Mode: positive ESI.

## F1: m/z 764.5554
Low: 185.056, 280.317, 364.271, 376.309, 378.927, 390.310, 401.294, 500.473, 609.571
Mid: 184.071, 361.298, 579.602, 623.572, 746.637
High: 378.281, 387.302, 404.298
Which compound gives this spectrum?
Composition C44H79NO7P+; not identified further. This scan alone may not settle the call. Elutes at 57.7 min.

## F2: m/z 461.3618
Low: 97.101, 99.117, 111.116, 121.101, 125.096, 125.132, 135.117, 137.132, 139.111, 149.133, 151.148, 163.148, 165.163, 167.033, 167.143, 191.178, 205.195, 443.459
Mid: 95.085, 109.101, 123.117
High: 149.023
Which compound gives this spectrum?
Ion C29H49O4+, likely [M+H]+ of C29H48O4; structure open. Likely class: Benzene and substituted derivatives. Estimated probability 0.84. Elutes at 57.7 min.
Ranked candidates for C29H48O4 [M+H]+: 1-O-decyl 2-O-undecyl benzene-1,2-dicarboxylate, CCCCCCCCCCCOC(=O)c1ccccc1C(=O)OCCCCCCCCCC (0.19); 2-henicosoxycarbonylbenzoic acid, CCCCCCCCCCCCCCCCCCCCCOC(=O)c1ccccc1C(=O)O (0.07); 1-O-decyl 2-O-(9-methyldecyl) benzene-1,2-dicarboxylate, CCCCCCCCCCOC(=O)c1ccccc1C(=O)OCCCCCCCCC(C)C (0.03); not listed (0.71)
Fragment ions: 95.085 C7H11+; 97.101 C7H13+; 109.101 C8H13+; 111.116 C8H15+; 121.101 C9H13+; 123.117 C9H15+; 125.096 C8H13O+; 125.132 C9H17+; 135.117 C10H15+; 137.132 C10H17+; 149.023 C8H5O3+; 149.133 C11H17+; 151.148 C11H19+; 163.148 C12H19+; 167.033 C8H7O4+; 167.143 C11H19O+; 191.178 C14H23+

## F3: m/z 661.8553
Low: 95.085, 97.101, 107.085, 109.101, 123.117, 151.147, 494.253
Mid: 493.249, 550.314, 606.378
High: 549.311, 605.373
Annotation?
By mass alone: 109.101 C8H13+, 95.085 C7H11+. No confident formula. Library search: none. Elutes at 57.7 min.

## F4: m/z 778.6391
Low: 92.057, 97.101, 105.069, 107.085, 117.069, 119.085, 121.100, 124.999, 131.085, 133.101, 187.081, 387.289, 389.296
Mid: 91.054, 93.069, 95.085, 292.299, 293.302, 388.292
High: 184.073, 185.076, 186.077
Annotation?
By mass alone: 133.101 C10H13+, 121.100 C9H13+, 119.085 C9H11+, 105.069 C8H9+, 97.101 C7H13+, 95.085 C7H11+, 93.069 C7H9+, 91.054 C7H7+. No confident formula. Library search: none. Elutes at 57.8 min.

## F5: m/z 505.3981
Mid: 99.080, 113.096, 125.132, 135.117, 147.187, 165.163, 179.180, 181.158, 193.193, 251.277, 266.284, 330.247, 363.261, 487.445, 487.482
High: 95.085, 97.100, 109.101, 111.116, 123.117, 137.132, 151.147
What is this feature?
Ranked ion formulas (unconfirmed): C30H53N2O4+, score 0.56. Top candidate: [M+H]+ of C30H52N2O4. If C30H53N2O4+: assigned ions: 266.284 C18H36N+, 193.193 C14H25+, 181.158 C12H21O+, 165.163 C12H21+, 151.147 C11H19+, 137.132 C10H17+, 135.117 C10H15+, 125.132 C9H17+, 123.117 C9H15+, 113.096 C7H13O+, 111.116 C8H15+, 109.101 C8H13+, 99.080 C6H11O+, 97.100 C7H13+, 95.085 C7H11+. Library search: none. Elutes at 57.9 min.

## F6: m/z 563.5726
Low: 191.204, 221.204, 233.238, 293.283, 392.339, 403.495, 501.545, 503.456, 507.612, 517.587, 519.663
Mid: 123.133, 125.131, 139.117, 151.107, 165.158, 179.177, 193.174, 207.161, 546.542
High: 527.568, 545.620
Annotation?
Composition C38H75O2+; not identified further. This scan alone may not settle the call. Much of the strong signal is not assigned to this ion. Elutes at 58.2 min.

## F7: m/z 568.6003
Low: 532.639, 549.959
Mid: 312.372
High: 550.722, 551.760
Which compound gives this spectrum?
Best ion formula, uncertain: C37H78NO2+. Elutes at 58.3 min.

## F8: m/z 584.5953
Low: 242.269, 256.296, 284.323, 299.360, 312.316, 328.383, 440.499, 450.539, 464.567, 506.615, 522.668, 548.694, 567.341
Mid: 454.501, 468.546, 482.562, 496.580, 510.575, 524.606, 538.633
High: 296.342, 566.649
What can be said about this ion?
Reads as inorganic or metal-containing ion. Estimated probability 0.65. Elutes at 58.3 min.

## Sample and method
Organism: Homo sapiens
Mass spectrometer: LTQ Orbitrap Velos
Preparation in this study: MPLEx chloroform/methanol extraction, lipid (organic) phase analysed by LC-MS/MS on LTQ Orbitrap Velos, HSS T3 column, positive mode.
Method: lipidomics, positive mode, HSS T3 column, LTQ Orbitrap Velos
Extract: MPLEx chloroform phase (lipids)
Time: 0 h
Treatment: mock infection
Material: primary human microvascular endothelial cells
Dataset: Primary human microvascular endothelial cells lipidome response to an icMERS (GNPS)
